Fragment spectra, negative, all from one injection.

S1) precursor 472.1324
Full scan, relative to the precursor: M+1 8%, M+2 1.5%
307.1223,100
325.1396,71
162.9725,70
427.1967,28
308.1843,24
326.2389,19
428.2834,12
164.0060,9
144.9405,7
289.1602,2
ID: Best ion formula, uncertain: C24H23O10-. What was isolated is the M+1 isotope of that ion. RT 58.0 min. Energy setting: 35.

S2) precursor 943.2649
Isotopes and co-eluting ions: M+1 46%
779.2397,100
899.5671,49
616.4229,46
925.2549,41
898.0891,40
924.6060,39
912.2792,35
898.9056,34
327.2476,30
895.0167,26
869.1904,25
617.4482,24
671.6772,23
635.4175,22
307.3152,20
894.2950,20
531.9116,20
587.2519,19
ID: Best ion formula, uncertain: C48H47O20-. A better scan would help confirm this. Some main peaks are unassigned, so the spectrum may be mixed. RT 58.0 min. Energy setting: 35.

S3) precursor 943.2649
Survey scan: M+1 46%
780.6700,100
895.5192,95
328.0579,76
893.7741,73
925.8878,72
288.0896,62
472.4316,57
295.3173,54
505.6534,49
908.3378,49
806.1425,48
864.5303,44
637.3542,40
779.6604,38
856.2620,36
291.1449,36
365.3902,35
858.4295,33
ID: Best ion formula, uncertain: C48H47O20-. A better scan would help confirm this. Some main peaks are unassigned, so the spectrum may be mixed. RT 58.0 min. Energy setting: 35.

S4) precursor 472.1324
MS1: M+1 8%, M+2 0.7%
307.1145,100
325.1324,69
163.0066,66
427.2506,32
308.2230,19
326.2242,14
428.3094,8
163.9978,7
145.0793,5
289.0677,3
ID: The ion is C24H23O10-. What was isolated is the M+1 isotope of that ion. RT 58.0 min. Energy setting: 35.

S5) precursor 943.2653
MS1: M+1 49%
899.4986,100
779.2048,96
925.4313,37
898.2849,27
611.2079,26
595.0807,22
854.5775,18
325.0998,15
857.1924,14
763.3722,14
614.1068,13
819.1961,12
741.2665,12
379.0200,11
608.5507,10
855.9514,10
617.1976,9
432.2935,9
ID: Best ion formula, uncertain: C48H47O20-. A better scan would help confirm this. Some main peaks are unassigned, so the spectrum may be mixed. RT 58.0 min. Energy setting: 35.

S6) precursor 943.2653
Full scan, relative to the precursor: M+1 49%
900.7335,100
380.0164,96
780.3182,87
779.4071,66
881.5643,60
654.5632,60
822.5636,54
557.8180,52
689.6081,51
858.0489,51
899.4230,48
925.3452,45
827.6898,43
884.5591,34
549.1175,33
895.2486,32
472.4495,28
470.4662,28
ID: Best ion formula, uncertain: C48H47O20-. Some main peaks are unassigned, so the spectrum may be mixed. RT 58.0 min. Energy setting: 35.

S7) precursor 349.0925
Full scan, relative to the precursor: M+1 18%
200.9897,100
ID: The ion is C17H17O8-. A better scan would help confirm this. Some main peaks are unassigned, so the spectrum may be mixed. RT 58.0 min. Energy setting: 35.

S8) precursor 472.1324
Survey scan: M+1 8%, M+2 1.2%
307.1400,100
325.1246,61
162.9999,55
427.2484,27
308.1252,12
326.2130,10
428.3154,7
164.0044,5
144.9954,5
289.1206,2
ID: The ion is C24H23O10-. What was isolated is the M+1 isotope of that ion. RT 58.0 min. Energy setting: 35.

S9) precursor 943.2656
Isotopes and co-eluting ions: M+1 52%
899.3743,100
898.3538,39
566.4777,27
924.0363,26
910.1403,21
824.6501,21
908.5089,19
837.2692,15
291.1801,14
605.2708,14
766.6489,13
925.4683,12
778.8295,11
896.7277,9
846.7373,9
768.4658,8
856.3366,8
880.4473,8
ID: Best ion formula, uncertain: C48H47O20-. Some main peaks are unassigned, so the spectrum may be mixed. RT 58.0 min. Energy setting: 35.

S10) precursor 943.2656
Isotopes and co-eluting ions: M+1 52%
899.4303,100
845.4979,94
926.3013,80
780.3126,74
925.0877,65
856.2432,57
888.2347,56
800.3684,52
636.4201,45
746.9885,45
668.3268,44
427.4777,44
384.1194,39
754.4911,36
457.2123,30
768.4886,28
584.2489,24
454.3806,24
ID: Best ion formula, uncertain: C48H47O20-. A better scan would help confirm this. Some main peaks are unassigned, so the spectrum may be mixed. RT 58.0 min. Energy setting: 35.

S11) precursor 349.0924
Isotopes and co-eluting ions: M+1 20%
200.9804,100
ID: The ion is C17H17O8-. A better scan would help confirm this. Some main peaks are unassigned, so the spectrum may be mixed. RT 58.0 min. Energy setting: 35.

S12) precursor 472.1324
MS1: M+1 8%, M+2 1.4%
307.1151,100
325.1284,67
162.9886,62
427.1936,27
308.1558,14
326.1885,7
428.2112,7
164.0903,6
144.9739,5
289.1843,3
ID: Best ion formula, uncertain: C24H23O10-. What was isolated is the M+1 isotope of that ion. RT 58.1 min. Energy setting: 35.

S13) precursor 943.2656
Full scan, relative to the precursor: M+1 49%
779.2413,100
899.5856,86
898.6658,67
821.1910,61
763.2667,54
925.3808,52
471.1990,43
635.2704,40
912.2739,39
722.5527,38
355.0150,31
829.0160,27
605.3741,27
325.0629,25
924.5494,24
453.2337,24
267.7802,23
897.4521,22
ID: Best ion formula, uncertain: C48H47O20-. Some main peaks are unassigned, so the spectrum may be mixed. RT 58.1 min. Energy setting: 35.

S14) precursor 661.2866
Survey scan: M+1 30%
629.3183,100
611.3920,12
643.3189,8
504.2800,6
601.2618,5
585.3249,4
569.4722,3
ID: No annotation. RT 58.2 min. Energy setting: 35.

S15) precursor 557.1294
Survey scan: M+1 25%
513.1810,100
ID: Best ion formula, uncertain: C27H25O13-. A better scan would help confirm this. Some main peaks are unassigned, so the spectrum may be mixed. RT 58.4 min. Energy setting: 35.

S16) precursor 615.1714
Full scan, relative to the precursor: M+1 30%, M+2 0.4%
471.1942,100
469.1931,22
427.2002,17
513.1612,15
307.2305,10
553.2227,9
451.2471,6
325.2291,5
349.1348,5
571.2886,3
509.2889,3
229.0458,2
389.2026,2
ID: The ion is C30H31O14-. A better scan would help confirm this. Some main peaks are unassigned, so the spectrum may be mixed. RT 58.4 min. Energy setting: 35.

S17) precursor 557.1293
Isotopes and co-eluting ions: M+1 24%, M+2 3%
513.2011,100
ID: Best ion formula, uncertain: C27H25O13-. A better scan would help confirm this. Some main peaks are unassigned, so the spectrum may be mixed. RT 58.4 min. Energy setting: 35.

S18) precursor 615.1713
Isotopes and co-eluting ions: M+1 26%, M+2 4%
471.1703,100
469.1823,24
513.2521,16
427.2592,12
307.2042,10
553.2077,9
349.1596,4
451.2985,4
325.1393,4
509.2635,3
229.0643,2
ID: The ion is C30H31O14-. A better scan would help confirm this. RT 58.4 min. Energy setting: 35.

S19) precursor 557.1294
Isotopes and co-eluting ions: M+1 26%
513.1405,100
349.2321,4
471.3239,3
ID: Likely formula C27H26O13 ([M-H]-, ion C27H25O13-). A better scan would help confirm this. RT 58.4 min. Energy setting: 35.
Annotated peaks: 513.1405 = C26H25O11- loss of CO2

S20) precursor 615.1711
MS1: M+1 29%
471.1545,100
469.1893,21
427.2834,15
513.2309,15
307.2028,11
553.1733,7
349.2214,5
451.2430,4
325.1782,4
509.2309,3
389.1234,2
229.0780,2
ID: The ion is C30H31O14-. A better scan would help confirm this. RT 58.4 min. Energy setting: 35.

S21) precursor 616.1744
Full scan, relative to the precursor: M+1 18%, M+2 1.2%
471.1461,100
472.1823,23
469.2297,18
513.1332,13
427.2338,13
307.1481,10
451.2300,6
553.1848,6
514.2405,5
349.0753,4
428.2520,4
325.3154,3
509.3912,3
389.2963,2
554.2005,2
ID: Likely formula C30H32O14 ([M-H]-, ion C30H31O14-). What was isolated is the M+1 isotope of that ion. RT 58.4 min. Energy setting: 35.

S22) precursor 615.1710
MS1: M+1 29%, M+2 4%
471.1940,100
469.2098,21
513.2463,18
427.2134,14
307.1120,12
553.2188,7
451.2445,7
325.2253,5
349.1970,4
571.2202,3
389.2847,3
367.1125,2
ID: The ion is C30H31O14-. A better scan would help confirm this. Some main peaks are unassigned, so the spectrum may be mixed. RT 58.5 min. Energy setting: 35.

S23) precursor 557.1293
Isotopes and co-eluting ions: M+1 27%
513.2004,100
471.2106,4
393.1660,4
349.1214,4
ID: Best ion formula, uncertain: C27H25O13-. A better scan would help confirm this. Some main peaks are unassigned, so the spectrum may be mixed. RT 58.5 min. Energy setting: 35.

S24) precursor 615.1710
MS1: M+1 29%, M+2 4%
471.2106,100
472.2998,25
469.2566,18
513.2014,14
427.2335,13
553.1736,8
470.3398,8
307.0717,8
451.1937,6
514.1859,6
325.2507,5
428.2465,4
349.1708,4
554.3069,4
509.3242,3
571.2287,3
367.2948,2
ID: The ion is C30H31O14-. A better scan would help confirm this. Some main peaks are unassigned, so the spectrum may be mixed. RT 58.5 min. Energy setting: 35.

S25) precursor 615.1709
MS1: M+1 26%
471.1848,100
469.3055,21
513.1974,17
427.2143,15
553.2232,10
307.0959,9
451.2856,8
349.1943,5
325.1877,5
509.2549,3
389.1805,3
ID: The ion is C30H31O14-. A better scan would help confirm this. RT 58.5 min. Energy setting: 35.

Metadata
Listed for the study as a whole: Petroselinum crispum, blank sample
Mass spectrometer: LTQ-FT (Thermo Fisher Scientific)
This injection: tissue: shoot; treatment: cultivation shelf grown; organism: Petroselinum crispum; cultivar: Paramount
Dataset: LC-MS analysis of parsley
